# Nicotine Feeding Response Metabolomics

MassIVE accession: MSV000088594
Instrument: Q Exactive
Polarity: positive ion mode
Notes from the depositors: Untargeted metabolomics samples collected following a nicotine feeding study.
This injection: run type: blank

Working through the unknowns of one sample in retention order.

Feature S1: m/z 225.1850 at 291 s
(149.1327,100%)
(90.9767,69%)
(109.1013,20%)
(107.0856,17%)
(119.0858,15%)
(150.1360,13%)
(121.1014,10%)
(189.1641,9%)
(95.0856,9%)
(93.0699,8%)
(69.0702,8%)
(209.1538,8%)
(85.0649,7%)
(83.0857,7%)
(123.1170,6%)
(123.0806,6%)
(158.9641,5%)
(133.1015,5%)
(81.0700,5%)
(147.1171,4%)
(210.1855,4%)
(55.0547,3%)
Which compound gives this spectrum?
Assigned ions: 149.1327 C11H17+, 119.0858 C9H11+, 109.1013 C8H13+, 107.0856 C8H11+. Likely formula C14H24O2 ([M+H]+, ion C14H25O2+). (p = 0.89)

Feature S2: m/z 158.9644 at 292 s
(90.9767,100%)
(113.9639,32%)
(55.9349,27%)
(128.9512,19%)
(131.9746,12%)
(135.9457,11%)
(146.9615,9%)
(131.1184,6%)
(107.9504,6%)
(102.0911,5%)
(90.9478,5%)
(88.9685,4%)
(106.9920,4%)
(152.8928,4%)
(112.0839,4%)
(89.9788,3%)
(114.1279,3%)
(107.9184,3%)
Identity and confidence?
Reads as inorganic or metal-containing ion. (p = 0.80)

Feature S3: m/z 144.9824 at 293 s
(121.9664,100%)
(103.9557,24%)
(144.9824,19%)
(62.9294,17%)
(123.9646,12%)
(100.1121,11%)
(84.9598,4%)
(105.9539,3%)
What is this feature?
Reads as inorganic or metal-containing ion. (p = 0.80)

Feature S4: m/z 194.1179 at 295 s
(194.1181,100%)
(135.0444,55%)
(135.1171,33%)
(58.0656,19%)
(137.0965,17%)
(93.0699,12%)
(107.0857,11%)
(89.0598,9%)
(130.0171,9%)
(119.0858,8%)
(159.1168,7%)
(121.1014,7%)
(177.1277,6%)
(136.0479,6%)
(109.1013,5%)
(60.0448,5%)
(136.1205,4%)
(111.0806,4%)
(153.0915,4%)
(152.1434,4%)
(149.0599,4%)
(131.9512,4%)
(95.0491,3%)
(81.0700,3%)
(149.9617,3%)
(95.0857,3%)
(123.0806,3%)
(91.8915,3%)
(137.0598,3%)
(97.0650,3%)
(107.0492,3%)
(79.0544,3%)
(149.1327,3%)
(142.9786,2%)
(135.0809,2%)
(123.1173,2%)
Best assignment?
Losses from the precursor: C3H9N to 135.0444, C2H5NO2 to 119.0858. Peaks explained: 137.0965 C9H13O+, 135.1171 C10H15+, 135.0444 C8H7O2+, 58.0656 C3H8N+. Best ion formula, uncertain: C11H16NO2+. (p = 0.80).
Possible structures (probability): 0.30 (3-carboxyphenyl)methyl-trimethylazanium, C[N+](C)(C)Cc1cccc(C(=O)O)c1 as [M]+; 0.17 (4-carboxyphenyl)methyl-trimethylazanium, C[N+](C)(C)Cc1ccc(C(=O)O)cc1 as [M]+; 0.07 1,3-Benzodioxolylbutanamine, CCC(N)Cc1ccc2c(c1)OCO2 as [M+H]+; 0.46 none of these

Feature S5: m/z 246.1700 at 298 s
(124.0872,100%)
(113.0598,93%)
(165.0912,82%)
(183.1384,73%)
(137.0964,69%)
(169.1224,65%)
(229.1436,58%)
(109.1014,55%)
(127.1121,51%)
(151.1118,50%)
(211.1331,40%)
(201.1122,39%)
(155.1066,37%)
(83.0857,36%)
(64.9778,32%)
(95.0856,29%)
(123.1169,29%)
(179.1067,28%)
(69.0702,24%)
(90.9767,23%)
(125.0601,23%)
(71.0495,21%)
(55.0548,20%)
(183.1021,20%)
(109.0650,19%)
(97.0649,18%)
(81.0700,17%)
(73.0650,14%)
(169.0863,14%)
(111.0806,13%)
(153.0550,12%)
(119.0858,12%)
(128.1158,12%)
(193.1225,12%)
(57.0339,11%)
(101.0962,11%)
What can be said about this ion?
Losses from the precursor: NH3 to 229.1436, H2O + NH3 to 211.1331, C2H7N to 201.1122, C3H9NO2 to 155.1066. Likely formula C12H20O4 ([M+NH4]+, ion C12H24NO4+). (p = 0.98)

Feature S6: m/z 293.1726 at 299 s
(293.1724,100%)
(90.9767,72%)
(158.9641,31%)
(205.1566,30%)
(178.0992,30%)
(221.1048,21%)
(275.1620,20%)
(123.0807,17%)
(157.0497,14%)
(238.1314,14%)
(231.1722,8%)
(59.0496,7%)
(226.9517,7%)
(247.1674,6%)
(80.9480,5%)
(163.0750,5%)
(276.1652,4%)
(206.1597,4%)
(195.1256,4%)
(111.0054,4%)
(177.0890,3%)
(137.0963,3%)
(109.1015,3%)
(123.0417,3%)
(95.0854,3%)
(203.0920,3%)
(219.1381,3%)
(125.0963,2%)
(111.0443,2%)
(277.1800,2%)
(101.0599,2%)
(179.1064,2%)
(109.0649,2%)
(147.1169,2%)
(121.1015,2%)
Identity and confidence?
Losses from the precursor: H2O to 275.1620. Main product ions: 275.1620 C15H24NaO3+, 205.1566 C12H22NaO+. Best ion formula, uncertain: C15H26NaO4+.

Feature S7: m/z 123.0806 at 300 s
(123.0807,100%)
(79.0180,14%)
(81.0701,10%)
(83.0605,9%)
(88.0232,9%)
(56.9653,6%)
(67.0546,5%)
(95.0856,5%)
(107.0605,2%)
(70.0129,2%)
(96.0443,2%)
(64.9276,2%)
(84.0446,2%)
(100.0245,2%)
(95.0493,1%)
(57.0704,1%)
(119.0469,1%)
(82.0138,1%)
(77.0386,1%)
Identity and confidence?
Losses from the precursor: CO to 95.0856, C2H4 to 95.0493, C2H2O to 81.0701. Assigned ions: 81.0701 C6H9+, 79.0180 C5H3O+, 67.0546 C5H7+. Likely formula C8H10O ([M+H]+, ion C8H11O+).

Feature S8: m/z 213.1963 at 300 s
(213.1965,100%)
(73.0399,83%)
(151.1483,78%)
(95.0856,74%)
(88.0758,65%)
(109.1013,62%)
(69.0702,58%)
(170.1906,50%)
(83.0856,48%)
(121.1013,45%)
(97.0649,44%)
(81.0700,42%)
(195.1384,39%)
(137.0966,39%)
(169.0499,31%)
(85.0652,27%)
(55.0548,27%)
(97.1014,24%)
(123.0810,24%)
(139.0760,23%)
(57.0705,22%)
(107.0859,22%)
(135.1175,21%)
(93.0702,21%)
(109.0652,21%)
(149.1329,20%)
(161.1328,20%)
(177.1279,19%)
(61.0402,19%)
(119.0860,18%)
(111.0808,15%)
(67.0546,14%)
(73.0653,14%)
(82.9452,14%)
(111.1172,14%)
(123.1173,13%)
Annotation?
Losses from the precursor: HNCO to 170.1906. Likely formula C12H24N2O ([M+H]+, ion C12H25N2O+). This scan alone may not settle the call. (p = 0.73).
Possible structures for C12H24N2O [M+H]+ (probability): 0.14 C=CCCCCCCCCCNC(N)=O (in silico); 0.86 none of these

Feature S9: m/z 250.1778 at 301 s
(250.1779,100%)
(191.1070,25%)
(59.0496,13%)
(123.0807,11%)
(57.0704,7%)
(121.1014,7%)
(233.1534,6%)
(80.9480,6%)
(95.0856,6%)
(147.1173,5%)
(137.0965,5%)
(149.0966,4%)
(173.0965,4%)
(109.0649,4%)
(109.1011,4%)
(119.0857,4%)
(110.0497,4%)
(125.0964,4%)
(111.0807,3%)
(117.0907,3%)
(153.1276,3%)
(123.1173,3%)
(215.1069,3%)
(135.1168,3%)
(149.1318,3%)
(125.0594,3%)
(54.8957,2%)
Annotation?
Composition C13H25NNaO2+; not identified further. Class: Fatty Acyls. Another ion of the same compound would help confirm this. (p = 0.98)

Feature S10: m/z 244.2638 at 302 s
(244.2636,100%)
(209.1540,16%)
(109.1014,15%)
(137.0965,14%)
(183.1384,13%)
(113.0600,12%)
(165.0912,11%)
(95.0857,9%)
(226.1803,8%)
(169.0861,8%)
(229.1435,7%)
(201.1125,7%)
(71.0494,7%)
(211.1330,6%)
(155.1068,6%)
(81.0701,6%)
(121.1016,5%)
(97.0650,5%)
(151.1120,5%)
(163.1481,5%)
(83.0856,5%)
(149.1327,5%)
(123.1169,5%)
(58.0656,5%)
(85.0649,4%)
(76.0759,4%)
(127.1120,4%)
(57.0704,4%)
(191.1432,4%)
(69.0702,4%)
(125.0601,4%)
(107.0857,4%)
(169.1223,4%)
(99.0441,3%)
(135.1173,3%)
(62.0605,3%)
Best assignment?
Low-mass fragments fit 76.0759 C3H10NO+, 58.0656 C3H8N+, 57.0704 C4H9+.

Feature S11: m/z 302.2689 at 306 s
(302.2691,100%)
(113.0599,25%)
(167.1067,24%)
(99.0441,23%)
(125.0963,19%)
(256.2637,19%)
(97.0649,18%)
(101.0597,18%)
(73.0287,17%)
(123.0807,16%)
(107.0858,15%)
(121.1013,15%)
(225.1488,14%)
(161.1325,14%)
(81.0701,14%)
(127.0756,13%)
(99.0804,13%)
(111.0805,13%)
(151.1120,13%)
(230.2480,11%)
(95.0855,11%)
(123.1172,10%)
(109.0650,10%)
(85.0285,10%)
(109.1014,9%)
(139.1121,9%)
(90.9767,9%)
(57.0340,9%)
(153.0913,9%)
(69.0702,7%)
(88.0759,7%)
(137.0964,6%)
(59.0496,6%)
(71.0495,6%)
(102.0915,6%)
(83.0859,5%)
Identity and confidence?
Losses from the precursor: CH2O2 to 256.2637. Likely formula C17H35NO3 ([M+H]+, ion C17H36NO3+). This scan alone may not settle the call. (p = 0.76)

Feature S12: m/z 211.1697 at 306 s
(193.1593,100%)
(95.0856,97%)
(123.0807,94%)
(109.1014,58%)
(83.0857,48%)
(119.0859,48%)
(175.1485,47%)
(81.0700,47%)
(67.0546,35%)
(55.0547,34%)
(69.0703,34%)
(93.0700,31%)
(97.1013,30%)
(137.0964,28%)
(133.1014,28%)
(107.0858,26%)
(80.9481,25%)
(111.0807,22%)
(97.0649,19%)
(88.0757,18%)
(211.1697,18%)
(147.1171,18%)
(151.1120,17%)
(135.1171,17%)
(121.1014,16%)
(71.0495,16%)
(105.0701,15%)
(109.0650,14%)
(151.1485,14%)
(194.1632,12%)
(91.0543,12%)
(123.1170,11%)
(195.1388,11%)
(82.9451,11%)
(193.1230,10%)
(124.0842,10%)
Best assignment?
Losses from the precursor: H2O to 193.1593, 2 H2O to 175.1485, C2H4O2 to 151.1485. Peaks explained: 193.1593 C13H21O+, 175.1485 C13H19+, 109.1014 C8H13+, 95.0856 C7H11+, 83.0857 C6H11+, 81.0700 C6H9+. Likely formula C13H22O2 ([M+H]+, ion C13H23O2+). (p = 0.77)

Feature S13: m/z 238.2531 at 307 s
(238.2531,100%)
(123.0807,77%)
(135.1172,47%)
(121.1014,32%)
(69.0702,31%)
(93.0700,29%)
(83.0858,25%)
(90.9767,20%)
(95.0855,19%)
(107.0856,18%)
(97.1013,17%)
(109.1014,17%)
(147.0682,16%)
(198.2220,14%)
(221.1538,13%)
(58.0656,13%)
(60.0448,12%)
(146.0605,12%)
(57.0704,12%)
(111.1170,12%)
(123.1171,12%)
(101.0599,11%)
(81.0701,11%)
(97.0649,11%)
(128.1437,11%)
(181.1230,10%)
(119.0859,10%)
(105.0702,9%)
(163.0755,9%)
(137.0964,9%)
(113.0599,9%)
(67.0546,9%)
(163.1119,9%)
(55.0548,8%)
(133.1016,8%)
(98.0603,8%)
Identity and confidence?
Best ion formula, uncertain: C16H32N+. The call may need more than this one scan.

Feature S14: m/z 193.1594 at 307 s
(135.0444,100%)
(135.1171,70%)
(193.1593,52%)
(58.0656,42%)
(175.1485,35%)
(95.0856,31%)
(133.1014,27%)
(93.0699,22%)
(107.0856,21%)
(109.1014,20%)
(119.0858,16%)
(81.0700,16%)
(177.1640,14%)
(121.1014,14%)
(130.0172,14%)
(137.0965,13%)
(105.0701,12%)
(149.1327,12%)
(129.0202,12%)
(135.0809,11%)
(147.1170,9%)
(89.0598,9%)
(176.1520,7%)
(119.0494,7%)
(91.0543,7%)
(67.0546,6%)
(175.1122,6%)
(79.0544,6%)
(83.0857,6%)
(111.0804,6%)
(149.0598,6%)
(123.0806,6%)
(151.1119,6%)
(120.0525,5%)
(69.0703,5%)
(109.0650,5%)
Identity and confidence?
Losses from the precursor: H2O to 175.1485, C4H8 to 137.0965. Peaks explained: 175.1485 C13H19+, 135.1171 C10H15+, 133.1014 C10H13+, 95.0856 C7H11+. Likely formula C13H20O ([M+H]+, ion C13H21O+). (p = 0.78)

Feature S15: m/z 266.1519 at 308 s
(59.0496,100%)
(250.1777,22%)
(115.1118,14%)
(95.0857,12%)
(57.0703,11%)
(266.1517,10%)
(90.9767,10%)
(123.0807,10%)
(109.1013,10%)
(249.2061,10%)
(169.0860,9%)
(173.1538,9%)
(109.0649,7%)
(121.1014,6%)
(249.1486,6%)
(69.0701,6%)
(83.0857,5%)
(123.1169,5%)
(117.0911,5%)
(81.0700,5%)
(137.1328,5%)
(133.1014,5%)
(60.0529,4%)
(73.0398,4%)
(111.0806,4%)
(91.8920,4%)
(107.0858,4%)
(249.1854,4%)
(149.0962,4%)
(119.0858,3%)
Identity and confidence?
Low-mass fragments fit 115.1118 C7H15O+, 95.0857 C7H11+, 59.0496 C3H7O+.

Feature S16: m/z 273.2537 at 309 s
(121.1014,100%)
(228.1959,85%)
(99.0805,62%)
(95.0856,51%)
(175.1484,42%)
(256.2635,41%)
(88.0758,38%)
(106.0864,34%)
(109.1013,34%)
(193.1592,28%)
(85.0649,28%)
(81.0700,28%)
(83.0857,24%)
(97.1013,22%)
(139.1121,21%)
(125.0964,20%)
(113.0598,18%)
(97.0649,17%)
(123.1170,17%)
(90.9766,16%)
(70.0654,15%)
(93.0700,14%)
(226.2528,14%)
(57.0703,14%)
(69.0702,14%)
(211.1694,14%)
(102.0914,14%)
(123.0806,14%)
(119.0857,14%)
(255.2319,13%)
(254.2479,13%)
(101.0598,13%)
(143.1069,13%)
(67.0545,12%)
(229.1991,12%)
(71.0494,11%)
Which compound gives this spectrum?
Losses from the precursor: C2H7N to 228.1959. Low-mass fragments fit 99.0805 C6H11O+, 95.0856 C7H11+, 88.0758 C4H10NO+. Tentative formulas, best first: C15H33N2O2+ 0.29.
